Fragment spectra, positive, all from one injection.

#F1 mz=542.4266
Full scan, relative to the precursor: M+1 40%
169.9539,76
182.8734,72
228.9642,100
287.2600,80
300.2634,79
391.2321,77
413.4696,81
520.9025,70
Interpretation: Ion formula C27H60NO9+; adduct and structure open. This scan alone may not settle the call. Some main peaks are unassigned, so the spectrum may be mixed. Retention 22.3 min. Energy setting: 23.

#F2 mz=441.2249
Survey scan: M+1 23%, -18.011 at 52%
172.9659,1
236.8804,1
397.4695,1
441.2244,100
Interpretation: Tentative composition C24H34NaO6+. This scan alone may not settle the call. Retention 22.1 min. Energy setting: 23.

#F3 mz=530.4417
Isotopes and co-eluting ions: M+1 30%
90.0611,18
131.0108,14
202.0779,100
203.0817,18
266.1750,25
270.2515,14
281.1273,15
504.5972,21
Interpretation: Tentative composition C30H60NO6+. This scan alone may not settle the call. Retention 22.0 min. Energy setting: 23.

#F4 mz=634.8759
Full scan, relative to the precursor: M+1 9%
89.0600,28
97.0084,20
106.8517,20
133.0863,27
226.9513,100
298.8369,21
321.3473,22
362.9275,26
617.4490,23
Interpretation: Formula: undetermined. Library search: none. Retention 22.0 min. Energy setting: 23.

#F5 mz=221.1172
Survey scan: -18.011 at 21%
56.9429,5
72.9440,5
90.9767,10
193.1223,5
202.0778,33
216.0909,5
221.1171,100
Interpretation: Tentative composition C13H17O3+. Possibly formed in the source. Retention 22.3 min. Energy setting: 23.

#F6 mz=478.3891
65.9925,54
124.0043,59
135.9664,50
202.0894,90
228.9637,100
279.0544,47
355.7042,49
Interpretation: Tentative composition C29H52NO4+. This scan alone may not settle the call. Some main peaks are unassigned, so the spectrum may be mixed. The spectrum may be mixed. Retention 22.0 min. Energy setting: 23.

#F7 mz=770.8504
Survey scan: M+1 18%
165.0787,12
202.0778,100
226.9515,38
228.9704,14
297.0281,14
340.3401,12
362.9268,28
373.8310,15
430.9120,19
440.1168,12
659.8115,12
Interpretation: Reads as salt cluster ion (C11H7O18F6Na10+). This scan alone may not settle the call. Confidence 0.88. Retention 22.0 min. Energy setting: 23.

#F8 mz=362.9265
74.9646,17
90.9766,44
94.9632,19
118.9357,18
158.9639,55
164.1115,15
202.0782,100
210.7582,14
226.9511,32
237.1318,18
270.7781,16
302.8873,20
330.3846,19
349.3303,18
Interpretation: Reads as inorganic or metal-containing ion. Confidence 0.65. The spectrum may be mixed. Retention 22.0 min. Energy setting: 23.

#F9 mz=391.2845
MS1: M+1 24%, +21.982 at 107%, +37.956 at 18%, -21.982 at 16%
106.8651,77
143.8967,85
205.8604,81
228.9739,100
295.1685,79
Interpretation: Tentative composition C24H39O4+. Another ion of the same compound would help confirm this. Some main peaks are unassigned, so the spectrum may be mixed. Retention 22.0 min. Energy setting: 23.

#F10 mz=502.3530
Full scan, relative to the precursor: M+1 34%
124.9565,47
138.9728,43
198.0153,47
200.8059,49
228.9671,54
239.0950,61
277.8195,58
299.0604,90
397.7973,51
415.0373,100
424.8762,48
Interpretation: Reads as siloxane background ion. This scan alone may not settle the call. Confidence 0.93. Retention 22.3 min. Energy setting: 23.

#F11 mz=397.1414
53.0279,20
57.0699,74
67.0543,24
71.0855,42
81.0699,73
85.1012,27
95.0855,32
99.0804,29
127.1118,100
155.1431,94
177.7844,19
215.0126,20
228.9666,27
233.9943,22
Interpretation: Formula candidates: C19H26O7P+ (score 0.34, explains 79%); C18H25N2O6S+ (score 0.11, explains 84%). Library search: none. The spectrum may be mixed. Retention 22.1 min. Energy setting: 23.

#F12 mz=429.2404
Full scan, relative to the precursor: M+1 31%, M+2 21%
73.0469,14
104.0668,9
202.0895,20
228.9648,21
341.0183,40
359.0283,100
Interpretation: Reads as siloxane background ion. Confidence 0.95. Retention 22.2 min. Energy setting: 23.

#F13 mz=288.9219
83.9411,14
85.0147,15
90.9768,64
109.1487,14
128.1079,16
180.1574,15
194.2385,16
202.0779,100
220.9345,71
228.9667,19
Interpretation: Reads as inorganic or metal-containing ion. Confidence 0.80. Retention 22.0 min. Energy setting: 23.

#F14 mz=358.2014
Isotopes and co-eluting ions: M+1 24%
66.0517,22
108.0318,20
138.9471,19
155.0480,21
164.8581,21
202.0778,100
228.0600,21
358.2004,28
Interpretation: Ion formula C21H28NO4+; adduct and structure open. This scan alone may not settle the call. Retention 22.3 min. Energy setting: 23.

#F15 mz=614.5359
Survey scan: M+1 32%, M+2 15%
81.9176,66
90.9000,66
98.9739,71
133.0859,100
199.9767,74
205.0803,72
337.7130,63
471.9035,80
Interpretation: Reads as inorganic or metal-containing ion. Confidence 0.65. Retention 22.3 min. Energy setting: 23.

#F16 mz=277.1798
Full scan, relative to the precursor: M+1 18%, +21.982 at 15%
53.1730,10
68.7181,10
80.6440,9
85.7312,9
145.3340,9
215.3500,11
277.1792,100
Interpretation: Tentative composition C17H25O3+. This scan alone may not settle the call. Retention 22.3 min. Energy setting: 23.

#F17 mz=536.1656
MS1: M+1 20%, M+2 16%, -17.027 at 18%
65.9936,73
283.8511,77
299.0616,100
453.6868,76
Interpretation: Reads as siloxane background ion. This scan alone may not settle the call. Confidence 0.93. Retention 22.2 min. Energy setting: 23.

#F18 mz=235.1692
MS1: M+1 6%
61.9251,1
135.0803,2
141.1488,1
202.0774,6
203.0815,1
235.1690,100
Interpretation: Tentative composition C15H23O2+. This scan alone may not settle the call. Retention 22.0 min. Energy setting: 23.

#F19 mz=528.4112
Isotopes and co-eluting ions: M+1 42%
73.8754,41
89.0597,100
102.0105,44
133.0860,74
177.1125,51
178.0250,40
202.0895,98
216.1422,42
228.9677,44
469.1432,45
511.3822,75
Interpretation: Tentative composition C26H58NO9+. This scan alone may not settle the call. Retention 22.1 min. Energy setting: 23.

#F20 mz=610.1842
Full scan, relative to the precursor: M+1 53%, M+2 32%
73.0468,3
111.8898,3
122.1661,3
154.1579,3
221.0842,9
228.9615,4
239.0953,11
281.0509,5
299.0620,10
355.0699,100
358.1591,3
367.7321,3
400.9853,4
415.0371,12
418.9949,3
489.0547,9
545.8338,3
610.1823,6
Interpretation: Reads as siloxane background ion. Confidence 0.95. Retention 22.0 min. Energy setting: 23.

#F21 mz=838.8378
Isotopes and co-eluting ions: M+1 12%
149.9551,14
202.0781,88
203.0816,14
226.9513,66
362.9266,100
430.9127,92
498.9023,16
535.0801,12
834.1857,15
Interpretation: Reads as salt cluster ion (C12H8O20F6Na11+). Confidence 0.55. Retention 22.0 min. Energy setting: 23.

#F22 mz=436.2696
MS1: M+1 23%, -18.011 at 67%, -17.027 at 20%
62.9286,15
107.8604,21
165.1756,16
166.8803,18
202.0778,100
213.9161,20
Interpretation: Tentative composition C24H38NO6+. Another ion of the same compound would help confirm this. Confidence 0.52. Retention 22.3 min. Energy setting: 23.
Annotated peaks: 202.0778: C16H10+•

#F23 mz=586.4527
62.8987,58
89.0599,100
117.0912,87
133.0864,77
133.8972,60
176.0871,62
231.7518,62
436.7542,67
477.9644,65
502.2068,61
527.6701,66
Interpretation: Ion formula C29H64NO10+; adduct and structure open. This scan alone may not settle the call. Some main peaks are unassigned, so the spectrum may be mixed. The spectrum may be mixed. Retention 22.2 min. Energy setting: 23.

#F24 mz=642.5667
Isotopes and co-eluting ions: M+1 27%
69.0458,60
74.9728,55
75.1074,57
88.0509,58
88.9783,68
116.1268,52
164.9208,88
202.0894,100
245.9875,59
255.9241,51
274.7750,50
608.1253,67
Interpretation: Ion formula C38H76NO6+; adduct and structure open. This scan alone may not settle the call. Some main peaks are unassigned, so the spectrum may be mixed. Retention 22.4 min. Energy setting: 23.

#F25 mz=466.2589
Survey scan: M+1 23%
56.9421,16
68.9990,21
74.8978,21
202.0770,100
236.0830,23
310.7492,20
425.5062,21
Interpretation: Formula candidates: C28H36NO5+ (score 0.20, explains 40%). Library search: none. Retention 22.3 min. Energy setting: 23.

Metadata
Organism: Homo sapiens
Acquired on: Thermo Orbitrap Exploris 240
Sample metadata: strain: HFF-hTERT fibroblasts; treatment: mock infection; time: 24 hours post infection; material: cultured fibroblast cells; infection status: Uninfected; sample source: Primary human fibroblast cells (HFF)
Dataset: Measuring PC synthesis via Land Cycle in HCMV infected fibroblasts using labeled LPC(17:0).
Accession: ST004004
